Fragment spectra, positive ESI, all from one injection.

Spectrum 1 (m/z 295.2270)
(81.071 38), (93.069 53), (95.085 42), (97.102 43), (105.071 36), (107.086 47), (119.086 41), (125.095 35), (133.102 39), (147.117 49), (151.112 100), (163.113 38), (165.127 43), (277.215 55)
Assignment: Ion C18H31O3+, likely [M+H]+ of C18H30O3; structure open. Likely class: Fatty Acyls. Confidence 0.93. tR 5.2 min.
Annotated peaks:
- 165.127 = C11H17O+
- 163.113 = C11H15O+
- 151.112 = C10H15O+
- 147.117 = C11H15+
- 133.102 = C10H13+
- 119.086 = C9H11+
- 107.086 = C8H11+
- 105.071 = C8H9+
- 97.102 = C7H13+
- 95.085 = C7H11+
- 93.069 = C7H9+
- 81.071 = C6H9+

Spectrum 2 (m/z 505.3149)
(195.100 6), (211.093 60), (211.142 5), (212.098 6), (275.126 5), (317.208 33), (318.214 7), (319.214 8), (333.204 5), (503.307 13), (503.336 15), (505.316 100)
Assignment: Ion formula probably C27H46NaO7+. Confidence 0.87. tR 7.6 min.
Annotated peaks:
- 505.316 = precursor
- 333.204 = C18H30NaO4+
- 317.208 = C18H30NaO3+
- 275.126 = C14H20NaO4+
- 211.093 = C9H16NaO4+
- 195.100 = C9H16NaO3+

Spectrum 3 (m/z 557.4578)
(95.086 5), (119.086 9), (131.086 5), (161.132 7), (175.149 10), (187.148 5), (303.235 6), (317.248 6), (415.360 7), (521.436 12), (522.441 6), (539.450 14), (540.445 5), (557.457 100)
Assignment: Ion formula probably C36H61O4+. Confidence 0.81. tR 7.1 min.
Annotated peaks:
- 557.457 = precursor
- 521.436 = C36H57O2+ loss of 2 H2O
- 415.360 = C28H47O2+
- 317.248 = C21H33O2+
- 187.148 = C14H19+
- 175.149 = C13H19+
- 131.086 = C10H11+
- 119.086 = C9H11+
- 95.086 = C7H11+

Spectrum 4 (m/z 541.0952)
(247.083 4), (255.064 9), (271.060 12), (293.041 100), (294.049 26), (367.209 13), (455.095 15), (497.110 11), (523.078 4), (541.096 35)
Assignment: Likely Malonylgenistin, O=C(O)CC(=O)OCC1OC(Oc2cc(O)c3c(=O)c(-c4ccc(O)cc4)coc3c2)C(O)C(O)C1O or a close isomer (C24H22O13, [M+Na]+). Confidence 0.74. tR 4.3 min.
Annotated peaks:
- 541.096 = precursor
- 455.095 = C21H20NaO10+ loss of C3H2O3
- 293.041 = C15H10NaO5+
- 271.060 = C15H11O5+
- 255.064 = C13H12NaO4+
- 247.083 = C10H15O7+
Ranked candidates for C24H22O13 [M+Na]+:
- Malonylgenistin, O=C(O)CC(=O)OCC1OC(Oc2cc(O)c3c(=O)c(-c4ccc(O)cc4)coc3c2)C(O)C(O)C1O: 23%
- O=C(O)CC(=O)OCC1OC(Oc2cc(O)c3c(=O)cc(-c4ccc(O)cc4)oc3c2)C(O)C(O)C1O: 16%
- other: 61%

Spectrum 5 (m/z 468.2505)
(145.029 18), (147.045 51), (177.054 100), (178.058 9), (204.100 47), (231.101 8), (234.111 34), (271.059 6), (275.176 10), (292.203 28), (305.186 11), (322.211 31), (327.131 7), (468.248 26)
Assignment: Tentatively COc1cc(C=CC(=O)NCCCCNCCCNC(=O)C=Cc2ccc(O)cc2)ccc1O or a related isomer (C26H33N3O5, [M+H]+). Confidence 0.52. tR 3.9 min.
Annotated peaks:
- 468.248 = precursor
- 305.186 = C17H25N2O3+
- 292.203 = C16H26N3O2+
- 275.176 = C16H23N2O2+
- 177.054 = C8H7N3O2+•
- 147.045 = C9H7O2+
- 145.029 = C9H5O2+
Ranked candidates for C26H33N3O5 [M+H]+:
- COc1cc(C=CC(=O)NCCCN(CCCCN)C(=O)C=Cc2ccc(O)cc2)ccc1O: 22%
- COc1cc(C=CC(=O)N(CCCCN)CCCNC(=O)C=Cc2ccc(O)cc2)ccc1O: 21%
- COc1cc(C=CC(=O)N(CCCN)CCCCNC(=O)C=Cc2ccc(O)cc2)ccc1O: 5%
- COc1cc(C=CC(=O)NCCCCNCCCNC(=O)C=Cc2ccc(O)cc2)ccc1O: 3%
- other: 49%

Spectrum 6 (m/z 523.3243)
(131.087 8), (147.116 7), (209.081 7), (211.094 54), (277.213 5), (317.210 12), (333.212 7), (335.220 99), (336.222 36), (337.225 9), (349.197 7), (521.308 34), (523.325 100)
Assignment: Ion C27H48NaO8+, likely [M+Na]+ of C27H48O8; structure open. Confidence 0.82. tR 6.3 min.
Annotated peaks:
- 523.325 = precursor
- 335.220 = C18H32NaO4+
- 317.210 = C18H30NaO3+
- 211.094 = C9H16NaO4+
- 209.081 = C11H13O4+

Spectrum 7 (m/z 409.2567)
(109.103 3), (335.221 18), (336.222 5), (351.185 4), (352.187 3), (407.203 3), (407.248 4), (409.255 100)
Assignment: Ion C21H38NaO6+, likely [M+Na]+ of C21H38O6; structure open. Confidence 0.76. tR 6.1 min.
Ranked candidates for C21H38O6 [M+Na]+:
- 6-deoxyerythronolide B, CCC1OC(=O)C(C)C(O)C(C)C(O)C(C)CC(C)C(=O)C(C)C(O)C1C: 17%
- other: 83%

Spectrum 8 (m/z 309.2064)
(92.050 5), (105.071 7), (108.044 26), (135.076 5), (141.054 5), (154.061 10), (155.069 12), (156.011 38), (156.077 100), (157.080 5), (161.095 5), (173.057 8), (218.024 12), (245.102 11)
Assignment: Small ions: 105.071 C8H9+. tR 4.3 min.

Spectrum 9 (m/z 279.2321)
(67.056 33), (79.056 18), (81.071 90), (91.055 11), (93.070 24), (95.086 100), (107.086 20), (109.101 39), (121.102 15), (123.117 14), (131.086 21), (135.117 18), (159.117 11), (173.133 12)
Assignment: Likely the lipid FA 18:3 (C18H30O2, [M+H]+). Confidence 0.82. tR 7.1 min.
Annotated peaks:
- 135.117 = C10H15+
- 131.086 = C10H11+
- 123.117 = C9H15+
- 109.101 = C8H13+
- 107.086 = C8H11+
- 95.086 = C7H11+
- 93.070 = C7H9+
- 91.055 = C7H7+
- 81.071 = C6H9+

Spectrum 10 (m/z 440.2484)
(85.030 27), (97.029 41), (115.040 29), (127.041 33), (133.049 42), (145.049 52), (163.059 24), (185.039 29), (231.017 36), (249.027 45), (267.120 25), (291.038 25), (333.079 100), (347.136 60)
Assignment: Ion formula probably C19H38NO10+. Another ion of the same compound would help confirm this. tR 4.3 min.

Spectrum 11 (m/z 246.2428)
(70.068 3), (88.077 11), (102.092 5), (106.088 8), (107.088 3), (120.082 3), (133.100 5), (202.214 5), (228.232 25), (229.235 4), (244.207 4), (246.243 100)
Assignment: The ion is C14H32NO2+. This scan alone may not settle the call. Confidence 0.98. tR 5.1 min.
Annotated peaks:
- 246.243 = precursor
- 228.232 = C14H30NO+ loss of H2O

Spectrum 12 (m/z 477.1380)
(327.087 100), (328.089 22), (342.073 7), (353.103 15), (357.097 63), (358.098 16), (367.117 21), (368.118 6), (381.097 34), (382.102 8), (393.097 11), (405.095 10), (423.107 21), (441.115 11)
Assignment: Likely COc1cc(-c2cc(=O)c3c(O)c(C4OC(CO)C(O)C(O)C4O)c(OC)cc3o2)ccc1O or a close isomer (C23H24O11, [M+H]+). Confidence 0.82. tR 4.0 min.
Annotated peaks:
- 423.107 = C23H19O8+ loss of 3 H2O
- 393.097 = C22H17O7+ loss of CH8O4
- 381.097 = C21H17O7+ loss of C2H8O4
- 367.117 = C21H19O6+
- 357.097 = C19H17O7+
- 353.103 = C20H17O6+
- 327.087 = C18H15O6+

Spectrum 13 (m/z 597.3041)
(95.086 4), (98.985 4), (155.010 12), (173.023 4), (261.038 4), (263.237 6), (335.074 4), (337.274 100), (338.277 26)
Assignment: A weak lead: LPI 18:2, C27H49O12P, [M+H]+. Confidence 0.67. tR 6.6 min.
Annotated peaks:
- 337.274 = C21H37O3+
- 263.237 = C18H31O+
- 261.038 = C6H14O9P+
- 155.010 = C3H8O5P+
- 98.985 = H4O4P+

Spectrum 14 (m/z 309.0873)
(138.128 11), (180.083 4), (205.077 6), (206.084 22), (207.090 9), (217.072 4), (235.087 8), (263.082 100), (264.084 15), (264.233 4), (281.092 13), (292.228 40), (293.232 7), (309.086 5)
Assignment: Tentatively Flazin, O=C(O)c1cc2c([nH]c3ccccc32)c(-c2ccc(CO)o2)n1 (C17H12N2O4, [M+H]+). Confidence 0.53. tR 4.6 min.
Annotated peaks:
- 309.086 = precursor
- 281.092 = C16H13N2O3+ loss of CO
- 263.082 = C16H11N2O2+ loss of CH2O2
- 235.087 = C15H11N2O+ loss of C2H2O3
- 206.084 = C14H10N2+•
- 205.077 = C14H9N2+
Ranked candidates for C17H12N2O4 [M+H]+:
- Flazin, O=C(O)c1cc2c([nH]c3ccccc32)c(-c2ccc(CO)o2)n1: 53%
- O=C1c2ncccc2-c2[nH]c(=O)c3cc(CO)c(CO)cc3c21: 7%
- Chaetominedione, O=c1[nH]c(O)c2cc3ccccc3nc2c1-c1ccc(CO)o1: 4%
- other: 36%

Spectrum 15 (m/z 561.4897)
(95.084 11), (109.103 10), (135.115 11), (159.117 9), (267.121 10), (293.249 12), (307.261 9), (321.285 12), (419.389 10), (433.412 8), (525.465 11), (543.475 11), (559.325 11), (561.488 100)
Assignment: Ion formula probably C36H65O4+. tR 7.4 min.

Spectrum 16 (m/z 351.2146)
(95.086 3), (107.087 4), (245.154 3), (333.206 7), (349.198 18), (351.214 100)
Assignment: Ion formula probably C18H32NaO5+. tR 5.3 min.

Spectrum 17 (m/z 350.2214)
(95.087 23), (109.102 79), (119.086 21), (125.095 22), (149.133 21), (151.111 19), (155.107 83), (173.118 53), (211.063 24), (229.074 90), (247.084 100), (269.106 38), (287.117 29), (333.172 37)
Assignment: Small ions: 173.118 C9H17O3+, 155.107 C9H15O2+, 149.133 C11H17+, 119.086 C9H11+, 109.102 C8H13+. tR 5.2 min.

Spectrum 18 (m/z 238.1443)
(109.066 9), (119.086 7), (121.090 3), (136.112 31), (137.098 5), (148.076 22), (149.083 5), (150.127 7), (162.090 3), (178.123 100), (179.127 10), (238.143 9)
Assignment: Ion C13H20NO3+, likely [M+H]+ of C13H19NO3; structure open. Confidence 0.88. tR 5.5 min.
Annotated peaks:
- 238.143 = precursor
- 178.123 = C11H16NO+ loss of C2H4O2
- 150.127 = C10H16N+ loss of C3H4O3
- 148.076 = C9H10NO+ loss of C4H10O2
- 136.112 = C9H14N+
- 119.086 = C9H11+

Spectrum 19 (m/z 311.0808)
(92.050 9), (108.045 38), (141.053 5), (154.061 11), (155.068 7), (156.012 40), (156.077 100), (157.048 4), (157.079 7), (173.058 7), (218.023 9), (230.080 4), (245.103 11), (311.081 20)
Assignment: Likely Sulfadimethoxine, COc1cc(NS(=O)(=O)c2ccc(N)cc2)nc(OC)n1 (C12H14N4O4S, [M+H]+). Likely class: Benzene and substituted derivatives. Confidence 0.79. tR 4.4 min.
Annotated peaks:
- 311.081 = precursor
- 245.103 = C12H13N4O2+ loss of H2O2S
- 218.023 = C6H8N3O4S+ (*S(=O)(=O)Nc1cc(OC)nc(OC)n1)
- 156.077 = C6H10N3O2+ (*Nc1cc(OC)nc(OC)n1)
- 156.012 = C6H6NO2S+ (*S(=O)(=O)c1ccc(N)cc1)
- 154.061 = C6H8N3O2+ (*Nc1cc(OC)nc(OC)n1)
- 108.045 = C6H6NO+
- 92.050 = C6H6N+ (*c1ccc(N)cc1)
Ranked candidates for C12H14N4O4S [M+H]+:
- Sulfadimethoxine, COc1cc(NS(=O)(=O)c2ccc(N)cc2)nc(OC)n1: 79%
- sulphamoprine, COc1cc(OC)nc(NS(=O)(=O)c2ccc(N)cc2)n1: 9%
- Sulfadoxine, COc1ncnc(NS(=O)(=O)c2ccc(N)cc2)c1OC: 5%
- other: 7%

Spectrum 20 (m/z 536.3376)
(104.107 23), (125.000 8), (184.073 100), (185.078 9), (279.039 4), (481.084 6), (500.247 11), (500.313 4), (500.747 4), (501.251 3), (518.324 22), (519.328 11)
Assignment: Ion C26H51NO8P+, likely [M+H]+ of C26H50NO8P; structure open. Likely class: Glycerophospholipids. Confidence 0.78. tR 5.8 min.
Annotated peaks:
- 518.324 = C26H49NO7P+ loss of H2O
- 500.313 = C26H47NO6P+ loss of 2 H2O
- 184.073 = C5H15NO4P+
- 125.000 = C2H6O4P+
- 104.107 = C5H14NO+

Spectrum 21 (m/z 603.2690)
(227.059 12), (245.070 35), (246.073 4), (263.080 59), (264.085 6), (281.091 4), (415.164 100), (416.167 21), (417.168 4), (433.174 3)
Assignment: Ranked ion formulas (unconfirmed): C32H40N2NaO8+ (100% of fragment height). tR 4.1 min.

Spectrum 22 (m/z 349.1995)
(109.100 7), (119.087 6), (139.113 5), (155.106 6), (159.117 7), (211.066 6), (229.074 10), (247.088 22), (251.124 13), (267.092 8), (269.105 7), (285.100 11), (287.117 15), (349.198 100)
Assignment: Ion formula probably C18H30NaO5+. This spectrum alone may not be enough to confirm it. tR 5.5 min.

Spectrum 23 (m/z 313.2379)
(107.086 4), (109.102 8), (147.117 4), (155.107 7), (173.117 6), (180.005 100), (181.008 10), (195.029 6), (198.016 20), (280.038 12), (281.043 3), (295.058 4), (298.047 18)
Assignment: Ion formula probably C18H33O4+. Another ion of the same compound would help confirm this. Much of the strong signal is not assigned to this ion. tR 5.2 min.

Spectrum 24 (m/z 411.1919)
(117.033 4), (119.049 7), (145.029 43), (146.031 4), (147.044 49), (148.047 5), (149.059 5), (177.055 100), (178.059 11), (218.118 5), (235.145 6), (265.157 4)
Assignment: Likely COc1cc(C=CC(=O)NCCCCNC(=O)C=Cc2ccc(O)cc2)ccc1O (C23H26N2O5, [M+H]+). Confidence 0.72. tR 4.5 min.
Annotated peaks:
- 235.145 = C13H19N2O2+ (*NCCCCNC(=O)C=Cc1ccc(O)cc1)
- 218.118 = C13H16NO2+ (*CCCCNC(=O)C=Cc1ccc(O)cc1)
- 177.055 = C10H9O3+ feruloyl acylium
- 149.059 = C9H9O2+
- 147.044 = C9H7O2+ coumaroyl acylium
- 145.029 = C9H5O2+
- 119.049 = C8H7O+ (*C=Cc1ccc(O)cc1)
- 117.033 = C8H5O+
Ranked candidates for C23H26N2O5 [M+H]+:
- COc1cc(C=CC(=O)NCCCCNC(=O)C=Cc2ccc(O)cc2)ccc1O: 72%
- Coumaroyl feruloylputrescine, COc1cc(C=CC(=O)N(CCCCN)C(=O)C=Cc2ccc(O)cc2)ccc1O: 4%
- other: 24%

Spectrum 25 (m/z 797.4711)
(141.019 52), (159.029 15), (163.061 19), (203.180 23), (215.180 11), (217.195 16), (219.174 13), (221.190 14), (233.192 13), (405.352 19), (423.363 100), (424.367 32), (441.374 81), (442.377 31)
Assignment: Tentatively Soyasaponin III, CC1(C)CC(O)C2(C)CCC3(C)C(=CCC4C5(C)CCC(OC6OC(C(=O)O)C(O)C(O)C6OC6OC(CO)C(O)C(O)C6O)C(C)(CO)C5CCC43C)C2C1 or a related isomer (C42H68O14, [M+H]+). Likely class: Prenol lipids. Confidence 0.69. tR 5.9 min.
Annotated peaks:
- 441.374 = C30H49O2+
- 423.363 = C30H47O+
- 405.352 = C30H45+
- 221.190 = C15H25O+
- 219.174 = C15H23O+
- 217.195 = C16H25+
- 215.180 = C16H23+
- 203.180 = C15H23+
- 163.061 = C6H11O5+
- 159.029 = C6H7O5+
- 141.019 = C6H5O4+
Ranked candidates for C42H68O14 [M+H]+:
- Soyasaponin III, CC1(C)CC(O)C2(C)CCC3(C)C(=CCC4C5(C)CCC(OC6OC(C(=O)O)C(O)C(O)C6OC6OC(CO)C(O)C(O)C6O)C(C)(CO)C5CCC43C)C2C1: 69%
- CC1(C)CC2C3=CCC4C5(C)CCC(OC6OC(C(=O)O)C(O)C(O)C6OC6OC(CO)C(O)C(O)C6O)C(C)(CO)C5CCC4(C)C3(C)CCC2(C)CC1O: 7%
- other: 24%

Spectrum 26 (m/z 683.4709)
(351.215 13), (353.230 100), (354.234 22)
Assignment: Ion formula probably C36H68NaO10+. Confidence 0.52. tR 5.2 min.
Annotated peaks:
- 353.230 = C18H34NaO5+
- 351.215 = C18H32NaO5+

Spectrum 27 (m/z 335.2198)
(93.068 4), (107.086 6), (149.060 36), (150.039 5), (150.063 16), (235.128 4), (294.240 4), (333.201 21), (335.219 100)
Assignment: Ion formula probably C18H32NaO4+. tR 6.5 min.

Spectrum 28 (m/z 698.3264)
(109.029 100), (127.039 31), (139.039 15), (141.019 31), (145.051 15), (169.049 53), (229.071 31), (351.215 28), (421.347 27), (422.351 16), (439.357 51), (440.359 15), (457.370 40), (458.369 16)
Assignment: Small ions: 141.019 C6H5O4+, 109.029 C6H5O2+. tR 5.1 min.

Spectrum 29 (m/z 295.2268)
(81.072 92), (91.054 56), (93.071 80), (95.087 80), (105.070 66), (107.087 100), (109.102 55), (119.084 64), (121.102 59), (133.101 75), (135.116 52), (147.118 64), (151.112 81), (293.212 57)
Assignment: Ion C18H31O3+, likely [M+H]+ of C18H30O3; structure open. Confidence 0.94. tR 6.4 min.
Annotated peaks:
- 151.112 = C10H15O+
- 147.118 = C11H15+
- 135.116 = C10H15+
- 133.101 = C10H13+
- 121.102 = C9H13+
- 109.102 = C8H13+
- 105.070 = C8H9+
- 95.087 = C7H11+
- 93.071 = C7H9+
- 91.054 = C7H7+

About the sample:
Source given for the study: food metagenome
MS platform: maXis
Study design: Grain, plant, animal-feed and complex food samples from the Global FoodOmics project were profiled by untargeted LC-MS/MS. The design is a survey of many different foods with no intervention.
Extract: ethanol
Method: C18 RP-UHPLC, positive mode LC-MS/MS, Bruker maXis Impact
Project: GFOP - Food - Plate22 grain complex
